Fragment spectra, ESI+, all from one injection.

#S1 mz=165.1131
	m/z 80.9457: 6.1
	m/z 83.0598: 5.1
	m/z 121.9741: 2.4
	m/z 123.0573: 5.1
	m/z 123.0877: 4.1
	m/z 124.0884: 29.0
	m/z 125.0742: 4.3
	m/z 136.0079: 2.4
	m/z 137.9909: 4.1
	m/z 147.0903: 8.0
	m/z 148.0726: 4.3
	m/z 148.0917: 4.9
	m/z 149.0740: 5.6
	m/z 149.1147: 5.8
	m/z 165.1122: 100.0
Ion formula probably C8H13N4+. Retention time: 849 s.

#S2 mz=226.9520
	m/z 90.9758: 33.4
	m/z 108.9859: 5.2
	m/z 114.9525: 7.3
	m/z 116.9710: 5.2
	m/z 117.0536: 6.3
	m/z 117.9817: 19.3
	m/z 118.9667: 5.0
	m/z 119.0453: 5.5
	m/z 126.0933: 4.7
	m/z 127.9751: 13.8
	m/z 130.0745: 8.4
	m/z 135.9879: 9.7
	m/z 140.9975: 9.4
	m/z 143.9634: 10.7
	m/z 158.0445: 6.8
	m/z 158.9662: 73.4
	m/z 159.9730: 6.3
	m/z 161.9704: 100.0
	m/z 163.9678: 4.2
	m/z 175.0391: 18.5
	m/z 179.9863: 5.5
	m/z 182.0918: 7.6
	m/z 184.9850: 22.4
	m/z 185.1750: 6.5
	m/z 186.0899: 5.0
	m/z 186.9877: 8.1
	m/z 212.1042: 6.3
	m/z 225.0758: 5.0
Reads as inorganic or metal-containing ion. Confidence 0.80. Retention time: 850 s.

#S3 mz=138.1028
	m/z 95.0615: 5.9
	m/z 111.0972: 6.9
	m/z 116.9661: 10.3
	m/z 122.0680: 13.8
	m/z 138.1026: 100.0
Ion C7H12N3+, likely [M+H]+ of C7H11N3; structure open. Retention time: 851 s.

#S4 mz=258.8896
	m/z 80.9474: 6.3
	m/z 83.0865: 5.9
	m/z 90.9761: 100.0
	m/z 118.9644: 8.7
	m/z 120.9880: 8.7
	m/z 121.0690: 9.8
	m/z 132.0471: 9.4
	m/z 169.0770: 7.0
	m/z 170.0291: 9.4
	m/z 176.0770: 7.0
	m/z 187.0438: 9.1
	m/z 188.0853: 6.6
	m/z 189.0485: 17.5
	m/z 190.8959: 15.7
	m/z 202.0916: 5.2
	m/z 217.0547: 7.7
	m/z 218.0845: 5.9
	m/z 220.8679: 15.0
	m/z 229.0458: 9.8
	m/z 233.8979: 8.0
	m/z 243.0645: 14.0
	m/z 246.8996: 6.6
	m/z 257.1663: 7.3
Reads as salt cluster ion (CH5O4Cl2Na3K+). A better scan would help confirm this. Confidence 0.94. Retention time: 851 s.

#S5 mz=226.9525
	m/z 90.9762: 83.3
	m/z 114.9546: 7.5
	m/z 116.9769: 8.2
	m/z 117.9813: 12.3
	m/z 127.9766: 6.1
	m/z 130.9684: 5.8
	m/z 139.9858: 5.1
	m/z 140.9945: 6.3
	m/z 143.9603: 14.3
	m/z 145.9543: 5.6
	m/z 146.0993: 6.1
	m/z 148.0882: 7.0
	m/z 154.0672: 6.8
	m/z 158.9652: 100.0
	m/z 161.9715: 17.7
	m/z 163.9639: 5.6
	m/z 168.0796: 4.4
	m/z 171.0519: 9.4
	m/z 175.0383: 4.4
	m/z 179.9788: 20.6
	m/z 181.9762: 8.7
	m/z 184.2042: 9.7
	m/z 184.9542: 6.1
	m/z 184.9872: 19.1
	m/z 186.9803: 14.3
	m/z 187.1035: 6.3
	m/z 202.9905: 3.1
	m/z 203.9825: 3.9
Reads as inorganic or metal-containing ion. A better scan would help confirm this. Confidence 0.78. Retention time: 852 s.

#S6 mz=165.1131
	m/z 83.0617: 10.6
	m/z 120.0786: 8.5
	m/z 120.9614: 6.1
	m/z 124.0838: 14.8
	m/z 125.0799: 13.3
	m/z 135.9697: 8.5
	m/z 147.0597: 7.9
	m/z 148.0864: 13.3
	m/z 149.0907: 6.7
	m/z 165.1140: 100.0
Ion formula probably C8H13N4+. A better scan would help confirm this. Retention time: 853 s.

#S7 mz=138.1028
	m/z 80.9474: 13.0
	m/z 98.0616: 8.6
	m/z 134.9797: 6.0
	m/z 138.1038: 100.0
Ion formula probably C7H12N3+. Retention time: 853 s.

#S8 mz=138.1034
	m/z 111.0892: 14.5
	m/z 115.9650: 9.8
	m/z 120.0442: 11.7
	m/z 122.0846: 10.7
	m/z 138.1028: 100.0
Composition C7H12N3+; not identified further. A better scan would help confirm this. Retention time: 854 s.

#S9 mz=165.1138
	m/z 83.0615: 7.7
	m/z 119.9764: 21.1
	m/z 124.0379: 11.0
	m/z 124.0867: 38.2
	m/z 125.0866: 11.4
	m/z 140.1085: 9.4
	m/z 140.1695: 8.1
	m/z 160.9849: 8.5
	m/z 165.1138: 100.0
Ion formula probably C8H13N4+. A better scan would help confirm this. Retention time: 856 s.

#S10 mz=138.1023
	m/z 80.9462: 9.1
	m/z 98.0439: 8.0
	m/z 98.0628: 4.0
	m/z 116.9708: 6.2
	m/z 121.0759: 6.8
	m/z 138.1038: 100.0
Ion C7H12N3+, likely [M+H]+ of C7H11N3; structure open. Retention time: 857 s.

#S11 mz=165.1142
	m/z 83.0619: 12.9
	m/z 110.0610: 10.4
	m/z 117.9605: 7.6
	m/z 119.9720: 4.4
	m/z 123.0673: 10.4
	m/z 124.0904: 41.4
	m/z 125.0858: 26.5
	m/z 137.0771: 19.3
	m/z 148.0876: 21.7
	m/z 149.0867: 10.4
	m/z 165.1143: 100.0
Composition C8H13N4+; not identified further. A better scan would help confirm this. Retention time: 860 s.

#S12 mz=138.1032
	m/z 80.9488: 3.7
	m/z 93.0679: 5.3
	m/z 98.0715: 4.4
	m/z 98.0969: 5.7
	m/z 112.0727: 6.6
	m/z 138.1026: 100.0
Composition C7H12N3+; not identified further. A better scan would help confirm this. Retention time: 860 s.

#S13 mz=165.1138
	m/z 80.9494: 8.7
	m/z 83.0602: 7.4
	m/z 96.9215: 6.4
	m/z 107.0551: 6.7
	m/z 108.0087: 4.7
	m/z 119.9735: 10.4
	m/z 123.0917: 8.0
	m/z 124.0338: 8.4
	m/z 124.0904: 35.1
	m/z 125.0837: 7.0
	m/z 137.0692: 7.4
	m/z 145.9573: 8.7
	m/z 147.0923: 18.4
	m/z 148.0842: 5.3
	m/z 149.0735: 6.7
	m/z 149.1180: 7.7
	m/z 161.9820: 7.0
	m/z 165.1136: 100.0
Composition C8H13N4+; not identified further. A better scan would help confirm this. Retention time: 861 s.

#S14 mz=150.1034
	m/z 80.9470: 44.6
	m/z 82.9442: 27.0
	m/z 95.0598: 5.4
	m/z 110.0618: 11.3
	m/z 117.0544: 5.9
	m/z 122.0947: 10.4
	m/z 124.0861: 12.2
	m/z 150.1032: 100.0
Ion formula probably C8H12N3+. A better scan would help confirm this. Retention time: 862 s.

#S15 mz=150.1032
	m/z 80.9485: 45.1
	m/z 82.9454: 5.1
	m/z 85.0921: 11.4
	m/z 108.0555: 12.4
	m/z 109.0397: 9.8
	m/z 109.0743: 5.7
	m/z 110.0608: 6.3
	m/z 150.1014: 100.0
Composition C8H12N3+; not identified further. A better scan would help confirm this. Retention time: 865 s.

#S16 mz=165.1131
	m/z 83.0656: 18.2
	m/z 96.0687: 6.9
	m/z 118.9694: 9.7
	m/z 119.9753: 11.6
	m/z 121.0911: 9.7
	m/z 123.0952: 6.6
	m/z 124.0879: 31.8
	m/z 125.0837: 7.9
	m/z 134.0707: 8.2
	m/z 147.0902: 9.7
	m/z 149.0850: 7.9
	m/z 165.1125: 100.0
Ion formula probably C8H13N4+. A better scan would help confirm this. Retention time: 866 s.

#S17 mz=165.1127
	m/z 80.9444: 5.2
	m/z 83.0615: 12.6 <C4H7N2+ (loss of C4H6N2)>
	m/z 119.0614: 5.2 <C7H7N2+ (loss of CH6N2)>
	m/z 124.0672: 8.7
	m/z 124.0859: 20.1 <C6H10N3+ (loss of C2H3N)>
	m/z 125.0824: 21.5 <C5H9N4+ (loss of C3H4)>
	m/z 125.1017: 3.7
	m/z 148.0900: 25.8
	m/z 149.0917: 6.1
	m/z 150.0545: 5.9
	m/z 165.1139: 100.0 <C8H13N4+ precursor>
Composition C8H13N4+; not identified further. A better scan would help confirm this. Confidence 0.93. Retention time: 867 s.

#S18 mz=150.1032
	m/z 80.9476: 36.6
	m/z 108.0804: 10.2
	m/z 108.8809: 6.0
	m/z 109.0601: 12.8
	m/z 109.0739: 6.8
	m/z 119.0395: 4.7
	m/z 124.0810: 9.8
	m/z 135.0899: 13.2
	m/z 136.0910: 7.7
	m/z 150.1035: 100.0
Ion formula probably C8H12N3+. A better scan would help confirm this. Retention time: 867 s.

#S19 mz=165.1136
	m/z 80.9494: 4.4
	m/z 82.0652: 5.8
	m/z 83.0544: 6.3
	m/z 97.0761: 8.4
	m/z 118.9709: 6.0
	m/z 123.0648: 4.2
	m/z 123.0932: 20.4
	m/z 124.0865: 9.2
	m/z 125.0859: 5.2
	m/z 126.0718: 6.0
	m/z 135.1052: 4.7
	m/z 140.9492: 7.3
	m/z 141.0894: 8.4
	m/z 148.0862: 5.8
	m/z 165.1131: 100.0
Ion formula probably C8H13N4+. Retention time: 868 s.

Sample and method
Sample origin: Citrus sinensis
Acquired on: maXis 4G
Preparation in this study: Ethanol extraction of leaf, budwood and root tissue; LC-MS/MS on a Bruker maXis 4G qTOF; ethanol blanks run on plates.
Setting: orchard grove
Genotype: rootstock Swingle
Material: Roots
Extract: ethanol
Disease rating: 1
Strain: Hamlin scion
Project: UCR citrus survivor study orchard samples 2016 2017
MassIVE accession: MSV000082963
